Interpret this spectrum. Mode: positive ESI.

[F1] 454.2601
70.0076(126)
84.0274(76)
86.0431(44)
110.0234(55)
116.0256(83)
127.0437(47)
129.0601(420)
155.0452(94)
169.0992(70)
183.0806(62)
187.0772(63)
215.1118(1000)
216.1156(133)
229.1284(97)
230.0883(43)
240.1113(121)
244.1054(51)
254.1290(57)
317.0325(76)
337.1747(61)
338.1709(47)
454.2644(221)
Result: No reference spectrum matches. No formula scored well. RT 0.9 min.

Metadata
Organism or sample type: Bacteroides thetaiotaomicron
Instrument: impact HD
Study design: Human gut bacteria were grown anaerobically in diluted BHI supplemented with coffee extract or a chemical mixture to study microbial biotransformation. Cultures of four species are compared with uninoculated medium controls and unsupplemented cultures.
Treatment: no supplement (control)
Extract: 50% methanol-water
Strain: VPI-5482
Medium: diluted BHI
Time: 48 h
Setting: anaerobic
Project: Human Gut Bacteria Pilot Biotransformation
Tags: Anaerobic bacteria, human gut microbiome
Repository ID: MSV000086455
